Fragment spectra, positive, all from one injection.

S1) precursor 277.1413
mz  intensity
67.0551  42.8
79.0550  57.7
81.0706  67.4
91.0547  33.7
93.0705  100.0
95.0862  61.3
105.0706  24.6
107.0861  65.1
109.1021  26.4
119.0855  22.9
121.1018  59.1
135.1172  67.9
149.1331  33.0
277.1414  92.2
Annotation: Ion C14H22NaO4+, likely [M+Na]+ of C14H22O4; structure open. RT 15.3 min.
Fragment ions: 67.0551 C5H7+; 79.0550 C6H7+; 81.0706 C6H9+; 91.0547 C7H7+; 93.0705 C7H9+; 95.0862 C7H11+; 105.0706 C8H9+; 107.0861 C8H11+; 109.1021 C8H13+; 119.0855 C9H11+; 121.1018 C9H13+; 135.1172 C10H15+; 149.1331 C11H17+; 277.1414 precursor

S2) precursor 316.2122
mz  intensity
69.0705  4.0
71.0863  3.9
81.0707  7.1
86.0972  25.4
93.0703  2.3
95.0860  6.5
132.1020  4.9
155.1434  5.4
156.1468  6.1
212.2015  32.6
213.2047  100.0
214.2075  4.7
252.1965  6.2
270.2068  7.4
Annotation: Ion C16H30NO5+, likely [M+H]+ of C16H29NO5; structure open. RT 15.4 min.

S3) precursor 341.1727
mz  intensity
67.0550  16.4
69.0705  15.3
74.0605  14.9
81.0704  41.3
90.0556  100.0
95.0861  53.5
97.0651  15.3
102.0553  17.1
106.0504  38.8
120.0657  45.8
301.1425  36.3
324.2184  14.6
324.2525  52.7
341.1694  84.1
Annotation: Fragments with one fitting formula: 120.0657 C4H10NO3+, 106.0504 C3H8NO3+, 102.0553 C4H8NO2+, 97.0651 C6H9O+, 95.0861 C7H11+, 90.0556 C3H8NO2+, 81.0704 C6H9+, 74.0605 C3H8NO+, 69.0705 C5H9+, 67.0550 C5H7+. No confident formula. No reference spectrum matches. RT 15.4 min.

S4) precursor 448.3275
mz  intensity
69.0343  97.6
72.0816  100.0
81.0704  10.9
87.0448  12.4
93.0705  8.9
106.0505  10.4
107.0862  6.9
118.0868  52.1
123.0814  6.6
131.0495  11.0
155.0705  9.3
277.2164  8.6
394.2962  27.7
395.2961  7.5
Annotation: Ion formula probably C23H46NO7+. RT 15.5 min.
Fragment ions: 69.0343 C4H5O+; 72.0816 C4H10N+; 81.0704 C6H9+; 87.0448 C4H7O2+; 93.0705 C7H9+; 106.0505 C3H8NO3+; 107.0862 C8H11+; 118.0868 C5H12NO2+; 123.0814 C8H11O+; 131.0495 C9H7O+; 155.0705 C8H11O3+; 394.2962 C23H40NO4+ loss of 3 H2O

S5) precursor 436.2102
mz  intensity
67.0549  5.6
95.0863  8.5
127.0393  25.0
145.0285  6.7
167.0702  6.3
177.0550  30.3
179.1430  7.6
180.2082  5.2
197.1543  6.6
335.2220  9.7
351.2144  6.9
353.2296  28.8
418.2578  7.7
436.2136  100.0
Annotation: Fragments with one fitting formula: 127.0393 C6H7O3+, 95.0863 C7H11+, 67.0549 C5H7+. No confident formula. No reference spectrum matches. RT 15.5 min.

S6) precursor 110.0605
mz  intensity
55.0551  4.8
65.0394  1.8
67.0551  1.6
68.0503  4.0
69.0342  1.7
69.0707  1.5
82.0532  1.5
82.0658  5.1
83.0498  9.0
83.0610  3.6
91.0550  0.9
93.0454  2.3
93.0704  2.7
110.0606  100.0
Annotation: Ion C6H8NO+, likely [M+H]+ of C6H7NO; structure open. RT 15.5 min.
Fragment ions: 55.0551 C4H7+ loss of C2HNO; 65.0394 C5H5+ loss of CH3NO; 67.0551 C5H7+ loss of HNCO; 68.0503 C4H6N+ loss of C2H2O; 69.0342 C4H5O+ loss of C2H3N; 82.0658 C5H8N+ loss of CO; 83.0498 C5H7O+ loss of HCN; 110.0606 precursor

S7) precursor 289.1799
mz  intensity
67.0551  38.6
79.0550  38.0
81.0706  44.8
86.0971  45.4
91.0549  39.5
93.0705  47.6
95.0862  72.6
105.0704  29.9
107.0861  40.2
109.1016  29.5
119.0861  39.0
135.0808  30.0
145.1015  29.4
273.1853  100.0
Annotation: Fragments with one fitting formula: 145.1015 C11H13+, 135.0808 C9H11O+, 119.0861 C9H11+, 109.1016 C8H13+, 107.0861 C8H11+, 105.0704 C8H9+, 95.0862 C7H11+, 93.0705 C7H9+, 91.0549 C7H7+, 86.0971 C5H12N+, 81.0706 C6H9+, 79.0550 C6H7+. Commonly read as 91.0549 (benzyl or tropylium), 86.0971 (leucine or isoleucine immonium), though other structures fit. No confident formula. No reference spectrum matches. RT 15.5 min.

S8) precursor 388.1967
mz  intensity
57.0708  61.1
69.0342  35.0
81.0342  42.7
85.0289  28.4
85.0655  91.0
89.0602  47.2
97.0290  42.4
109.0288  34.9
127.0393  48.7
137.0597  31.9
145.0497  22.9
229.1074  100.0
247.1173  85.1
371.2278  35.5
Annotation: Ion formula probably C18H30NO8+. RT 15.5 min.
Fragment ions: 57.0708 C4H9+; 69.0342 C4H5O+; 81.0342 C5H5O+; 85.0289 C4H5O2+; 85.0655 C5H9O+; 89.0602 C4H9O2+; 97.0290 C5H5O2+; 109.0288 C6H5O2+; 127.0393 C6H7O3+; 137.0597 C8H9O2+; 145.0497 C6H9O4+; 229.1074 C11H17O5+

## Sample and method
Source: Cyrtopodium glutiniferum
Acquired on: Q Exactive Plus
Preparation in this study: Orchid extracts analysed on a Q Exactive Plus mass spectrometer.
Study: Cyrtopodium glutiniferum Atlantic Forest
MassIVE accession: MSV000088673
